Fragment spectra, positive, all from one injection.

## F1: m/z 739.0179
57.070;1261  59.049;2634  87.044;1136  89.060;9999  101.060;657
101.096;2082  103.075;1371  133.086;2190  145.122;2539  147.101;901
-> Small ions: 89.060 C4H9O2+, 87.044 C4H7O2+, 59.049 C3H7O+, 57.070 C4H9+. Possible markers: 89.060 (polyethylene glycol unit). No formula scored well. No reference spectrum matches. RT 19.9 min.

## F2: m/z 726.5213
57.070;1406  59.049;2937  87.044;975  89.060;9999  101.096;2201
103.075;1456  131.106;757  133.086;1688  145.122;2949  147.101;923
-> Small ions: 89.060 C4H9O2+, 87.044 C4H7O2+, 59.049 C3H7O+, 57.070 C4H9+. Possible markers: 89.060 (polyethylene glycol unit). No formula scored well. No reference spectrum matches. RT 20.0 min.

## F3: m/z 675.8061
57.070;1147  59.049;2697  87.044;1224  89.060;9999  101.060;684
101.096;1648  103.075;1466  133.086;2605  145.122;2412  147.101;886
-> Small ions: 89.060 C4H9O2+, 87.044 C4H7O2+, 59.049 C3H7O+, 57.070 C4H9+. Possible markers: 89.060 (polyethylene glycol unit). No formula scored well. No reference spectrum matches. RT 19.9 min.

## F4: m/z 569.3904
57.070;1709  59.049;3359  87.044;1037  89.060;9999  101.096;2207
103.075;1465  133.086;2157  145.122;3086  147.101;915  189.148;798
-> Small ions: 89.060 C4H9O2+, 87.044 C4H7O2+, 59.049 C3H7O+, 57.070 C4H9+. Possible markers: 89.060 (polyethylene glycol unit). Ranked ion formulas (unconfirmed): C29H53N4O7+ 0.15; C28H57O11+ 0.11. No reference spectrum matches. RT 20.0 min.

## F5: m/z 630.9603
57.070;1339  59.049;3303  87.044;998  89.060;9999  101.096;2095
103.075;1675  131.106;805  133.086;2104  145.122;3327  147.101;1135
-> Small ions: 89.060 C4H9O2+, 87.044 C4H7O2+, 59.049 C3H7O+, 57.070 C4H9+. Possible markers: 89.060 (polyethylene glycol unit). No formula scored well. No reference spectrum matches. RT 19.9 min.

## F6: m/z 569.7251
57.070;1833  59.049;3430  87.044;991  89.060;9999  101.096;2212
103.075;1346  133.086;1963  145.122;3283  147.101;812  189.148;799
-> Small ions: 89.060 C4H9O2+, 87.044 C4H7O2+, 59.049 C3H7O+, 57.070 C4H9+. Possible markers: 89.060 (polyethylene glycol unit). No formula scored well. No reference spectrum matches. RT 20.0 min.

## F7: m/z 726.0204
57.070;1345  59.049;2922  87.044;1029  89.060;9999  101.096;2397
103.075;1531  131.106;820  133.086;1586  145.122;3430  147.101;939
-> Small ions: 89.060 C4H9O2+, 87.044 C4H7O2+, 59.049 C3H7O+, 57.070 C4H9+. Possible markers: 89.060 (polyethylene glycol unit). No formula scored well. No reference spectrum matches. RT 19.9 min.

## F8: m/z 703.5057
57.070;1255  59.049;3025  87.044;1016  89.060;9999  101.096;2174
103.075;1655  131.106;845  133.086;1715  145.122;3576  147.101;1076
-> Small ions: 89.060 C4H9O2+, 87.044 C4H7O2+, 59.049 C3H7O+, 57.070 C4H9+. Possible markers: 89.060 (polyethylene glycol unit). No formula scored well. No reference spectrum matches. RT 20.0 min.

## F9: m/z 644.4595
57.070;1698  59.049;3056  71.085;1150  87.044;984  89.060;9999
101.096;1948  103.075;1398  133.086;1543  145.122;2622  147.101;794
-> Small ions: 89.060 C4H9O2+, 87.044 C4H7O2+, 71.085 C5H11+, 59.049 C3H7O+, 57.070 C4H9+. Possible markers: 89.060 (polyethylene glycol unit). Ranked ion formulas (unconfirmed): C31H66NO12+ 0.13. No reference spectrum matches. RT 19.9 min.

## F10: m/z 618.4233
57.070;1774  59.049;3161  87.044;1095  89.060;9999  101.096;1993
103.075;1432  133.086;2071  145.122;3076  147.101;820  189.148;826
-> Small ions: 89.060 C4H9O2+, 87.044 C4H7O2+, 59.049 C3H7O+, 57.070 C4H9+. Possible markers: 89.060 (polyethylene glycol unit). Ranked ion formulas (unconfirmed): C32H60NO10+ 0.14. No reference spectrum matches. RT 20.0 min.

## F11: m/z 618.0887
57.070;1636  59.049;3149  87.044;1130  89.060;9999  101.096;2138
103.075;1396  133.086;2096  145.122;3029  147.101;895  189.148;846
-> Small ions: 89.060 C4H9O2+, 87.044 C4H7O2+, 59.049 C3H7O+, 57.070 C4H9+. Possible markers: 89.060 (polyethylene glycol unit). Ranked ion formulas (unconfirmed): C18H24N3O21+ 0.10. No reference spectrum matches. RT 20.0 min.

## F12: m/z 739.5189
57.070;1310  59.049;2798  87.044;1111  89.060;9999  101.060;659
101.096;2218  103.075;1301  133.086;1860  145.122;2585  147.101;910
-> Small ions: 89.060 C4H9O2+, 87.044 C4H7O2+, 59.049 C3H7O+, 57.070 C4H9+. Possible markers: 89.060 (polyethylene glycol unit). Ranked ion formulas (unconfirmed): C38H75O13+ 0.29. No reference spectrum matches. RT 19.9 min.

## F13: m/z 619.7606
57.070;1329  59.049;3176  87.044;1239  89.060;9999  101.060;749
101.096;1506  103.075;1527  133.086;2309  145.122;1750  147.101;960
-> Small ions: 89.060 C4H9O2+, 87.044 C4H7O2+, 59.049 C3H7O+, 57.070 C4H9+. Possible markers: 89.060 (polyethylene glycol unit). No formula scored well. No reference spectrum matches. RT 20.0 min.

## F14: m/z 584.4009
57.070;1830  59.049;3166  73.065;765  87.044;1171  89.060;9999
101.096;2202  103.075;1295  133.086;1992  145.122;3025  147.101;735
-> Small ions: 89.060 C4H9O2+, 87.044 C4H7O2+, 59.049 C3H7O+, 57.070 C4H9+. Possible markers: 89.060 (polyethylene glycol unit). No formula scored well. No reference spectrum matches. RT 19.9 min.

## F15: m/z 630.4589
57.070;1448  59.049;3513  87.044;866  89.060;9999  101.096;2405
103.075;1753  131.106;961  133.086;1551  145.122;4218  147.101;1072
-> Small ions: 89.060 C4H9O2+, 87.044 C4H7O2+, 59.049 C3H7O+, 57.070 C4H9+. Possible markers: 89.060 (polyethylene glycol unit). Ranked ion formulas (unconfirmed): C34H64NO9+ 0.17. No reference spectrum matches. RT 19.9 min.

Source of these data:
Instrument: Q Exactive HF
Extract: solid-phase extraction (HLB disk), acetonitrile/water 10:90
Setting: river, Luxembourg monitoring
Method: LC-HRMS Q Exactive HF, positive mode
Material: river surface water
Dataset: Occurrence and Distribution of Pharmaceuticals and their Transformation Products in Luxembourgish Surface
